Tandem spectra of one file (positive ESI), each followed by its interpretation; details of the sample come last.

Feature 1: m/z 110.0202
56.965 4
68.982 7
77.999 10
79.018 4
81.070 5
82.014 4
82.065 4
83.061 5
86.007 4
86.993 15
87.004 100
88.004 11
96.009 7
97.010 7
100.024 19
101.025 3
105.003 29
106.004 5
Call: Probably not a sample metabolite as such: magnesium adduct ion, MgC2H4N3O+. (p = 0.91). It comes off at 10.3 min.

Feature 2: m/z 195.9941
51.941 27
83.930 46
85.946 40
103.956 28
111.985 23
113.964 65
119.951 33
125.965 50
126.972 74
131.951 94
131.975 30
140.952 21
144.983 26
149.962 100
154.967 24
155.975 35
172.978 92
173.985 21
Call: Reads as inorganic or metal-containing ion. (p = 0.80). It comes off at 10.2 min.

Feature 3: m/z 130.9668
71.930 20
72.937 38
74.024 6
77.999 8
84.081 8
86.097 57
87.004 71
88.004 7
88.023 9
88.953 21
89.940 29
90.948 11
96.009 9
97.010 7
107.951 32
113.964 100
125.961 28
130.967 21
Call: Probably not a sample metabolite as such: iron adduct ion, FeC2H5NO2+. (p = 0.97). It comes off at 10.2 min.

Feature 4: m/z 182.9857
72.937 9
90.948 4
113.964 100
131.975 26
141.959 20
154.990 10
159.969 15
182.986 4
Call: Reads as inorganic or metal-containing ion. (p = 0.80). It comes off at 10.3 min.

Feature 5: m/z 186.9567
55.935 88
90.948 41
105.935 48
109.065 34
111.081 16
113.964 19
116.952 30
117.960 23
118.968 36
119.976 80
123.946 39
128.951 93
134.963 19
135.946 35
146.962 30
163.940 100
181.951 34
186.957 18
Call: Reads as inorganic or metal-containing ion. (p = 0.80). It comes off at 10.3 min.

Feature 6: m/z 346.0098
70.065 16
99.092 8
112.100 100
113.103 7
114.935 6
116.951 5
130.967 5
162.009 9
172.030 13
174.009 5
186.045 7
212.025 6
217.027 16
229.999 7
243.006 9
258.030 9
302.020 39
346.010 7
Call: Neutral losses: CO2 to 302.020. Small ions: 99.092 C5H11N2+, 70.065 C4H8N+. Commonly read as 70.065 (proline immonium), though other structures fit. It comes off at 10.2 min.

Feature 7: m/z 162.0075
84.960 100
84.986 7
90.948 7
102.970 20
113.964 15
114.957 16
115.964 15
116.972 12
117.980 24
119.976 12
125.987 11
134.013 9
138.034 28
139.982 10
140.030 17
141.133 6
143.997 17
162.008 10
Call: Reads as inorganic or metal-containing ion. (p = 0.80). It comes off at 10.3 min.

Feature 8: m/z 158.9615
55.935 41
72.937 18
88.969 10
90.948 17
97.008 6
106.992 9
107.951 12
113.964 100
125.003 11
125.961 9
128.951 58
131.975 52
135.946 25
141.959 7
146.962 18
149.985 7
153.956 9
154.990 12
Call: Reads as inorganic or metal-containing ion. (p = 0.80). It comes off at 10.2 min.

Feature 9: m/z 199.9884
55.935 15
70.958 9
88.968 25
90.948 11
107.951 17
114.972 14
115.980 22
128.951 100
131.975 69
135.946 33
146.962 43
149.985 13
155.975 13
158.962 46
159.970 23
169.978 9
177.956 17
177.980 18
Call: Reads as inorganic or metal-containing ion. (p = 0.80). It comes off at 10.5 min.

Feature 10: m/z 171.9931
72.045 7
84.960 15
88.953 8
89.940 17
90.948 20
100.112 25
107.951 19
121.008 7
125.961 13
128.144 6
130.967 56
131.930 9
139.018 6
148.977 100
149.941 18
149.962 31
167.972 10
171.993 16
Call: Reads as inorganic or metal-containing ion. (p = 0.80). It comes off at 10.5 min.

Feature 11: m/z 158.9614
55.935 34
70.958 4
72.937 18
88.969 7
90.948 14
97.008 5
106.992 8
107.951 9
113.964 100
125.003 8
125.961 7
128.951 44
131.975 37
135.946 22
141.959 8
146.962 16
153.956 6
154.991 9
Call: Reads as inorganic or metal-containing ion. (p = 0.80). It comes off at 10.5 min.

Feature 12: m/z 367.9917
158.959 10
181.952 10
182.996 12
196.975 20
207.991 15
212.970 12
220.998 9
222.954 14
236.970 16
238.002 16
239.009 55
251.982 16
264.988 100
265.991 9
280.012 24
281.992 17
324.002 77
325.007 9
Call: Reads as metal adduct ion. (p = 0.78). It comes off at 10.4 min.

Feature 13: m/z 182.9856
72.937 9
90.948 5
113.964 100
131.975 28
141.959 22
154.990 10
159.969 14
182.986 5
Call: Reads as inorganic or metal-containing ion. (p = 0.80). It comes off at 10.5 min.

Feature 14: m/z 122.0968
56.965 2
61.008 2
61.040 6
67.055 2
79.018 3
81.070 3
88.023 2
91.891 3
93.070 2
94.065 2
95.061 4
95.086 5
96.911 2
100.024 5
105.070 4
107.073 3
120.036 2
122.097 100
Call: Ion formula C8H12N+; adduct and structure open. It comes off at 10.5 min.

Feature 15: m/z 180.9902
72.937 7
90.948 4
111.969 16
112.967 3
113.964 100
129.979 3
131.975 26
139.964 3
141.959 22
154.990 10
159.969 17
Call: Reads as inorganic or metal-containing ion. (p = 0.80). It comes off at 10.3 min.

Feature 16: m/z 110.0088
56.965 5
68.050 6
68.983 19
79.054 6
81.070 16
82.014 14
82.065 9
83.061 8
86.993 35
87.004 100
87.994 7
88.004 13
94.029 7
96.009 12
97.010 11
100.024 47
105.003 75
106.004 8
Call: Probably not a sample metabolite as such: magnesium adduct ion, MgC3H4NO2+. (p = 0.96). It comes off at 10.5 min.

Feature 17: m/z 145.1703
60.081 3
72.045 3
72.081 5 C4H10N+ loss of C4H11N
84.960 18
85.963 4
100.076 8
100.112 100 C6H14N+ loss of C2H7N
101.116 6
102.091 4
102.970 3
118.035 9
118.065 8
118.968 11
119.975 4
121.966 6
122.019 3
128.019 11
136.046 3
Call: Likely formula C8H20N2 ([M+H]+, ion C8H21N2+). (p = 0.74). It comes off at 10.4 min.

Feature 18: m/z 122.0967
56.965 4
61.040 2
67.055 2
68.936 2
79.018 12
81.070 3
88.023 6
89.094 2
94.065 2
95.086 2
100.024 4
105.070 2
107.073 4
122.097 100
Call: Best ion formula, uncertain: C8H12N+. It comes off at 10.3 min.

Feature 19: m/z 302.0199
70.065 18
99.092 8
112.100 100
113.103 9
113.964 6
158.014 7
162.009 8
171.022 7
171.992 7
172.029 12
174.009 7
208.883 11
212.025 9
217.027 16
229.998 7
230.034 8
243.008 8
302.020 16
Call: Small ions: 99.092 C5H11N2+, 70.065 C4H8N+. Commonly read as 70.065 (proline immonium), though other structures fit. It comes off at 10.3 min.

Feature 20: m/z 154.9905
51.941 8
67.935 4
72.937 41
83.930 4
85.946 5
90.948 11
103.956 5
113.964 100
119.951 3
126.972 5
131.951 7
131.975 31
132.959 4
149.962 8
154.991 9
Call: Reads as inorganic or metal-containing ion. (p = 0.80). It comes off at 10.2 min.

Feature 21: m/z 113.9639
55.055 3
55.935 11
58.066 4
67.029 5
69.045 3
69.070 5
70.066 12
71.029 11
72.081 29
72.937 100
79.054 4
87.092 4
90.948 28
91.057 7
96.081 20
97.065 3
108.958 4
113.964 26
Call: Probably not a sample metabolite as such: iron adduct ion, FeC2H4NO+. (p = 0.97). It comes off at 10.3 min.

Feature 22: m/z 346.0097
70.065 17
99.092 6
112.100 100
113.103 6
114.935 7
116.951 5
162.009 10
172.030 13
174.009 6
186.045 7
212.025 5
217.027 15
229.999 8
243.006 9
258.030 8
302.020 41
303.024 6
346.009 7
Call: Neutral losses: CO2 to 302.020. Small ions: 99.092 C5H11N2+, 70.065 C4H8N+. Commonly read as 70.065 (proline immonium), though other structures fit. It comes off at 10.4 min.

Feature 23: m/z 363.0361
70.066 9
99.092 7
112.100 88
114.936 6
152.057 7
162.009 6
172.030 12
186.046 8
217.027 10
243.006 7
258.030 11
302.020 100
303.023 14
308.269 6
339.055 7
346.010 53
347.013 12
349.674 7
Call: Neutral losses: NH3 to 346.010. Small ions: 99.092 C5H11N2+, 70.066 C4H8N+. It comes off at 10.3 min.

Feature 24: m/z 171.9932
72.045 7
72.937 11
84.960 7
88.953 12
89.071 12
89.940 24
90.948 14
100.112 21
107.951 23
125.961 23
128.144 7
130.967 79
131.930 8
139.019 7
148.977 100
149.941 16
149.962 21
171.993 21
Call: Reads as inorganic or metal-containing ion. (p = 0.80). It comes off at 10.3 min.

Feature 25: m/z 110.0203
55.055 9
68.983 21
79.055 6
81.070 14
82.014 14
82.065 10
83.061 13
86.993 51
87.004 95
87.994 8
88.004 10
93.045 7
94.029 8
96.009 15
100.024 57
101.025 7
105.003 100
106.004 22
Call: Probably not a sample metabolite as such: magnesium adduct ion, MgC2H4N3O+. (p = 0.65). It comes off at 10.5 min.

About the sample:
Organism: Rattus norvegicus
Mass spectrometer: Q Exactive
Sample: sex: female
Dataset: Nicotine Feeding Response Metabolomics
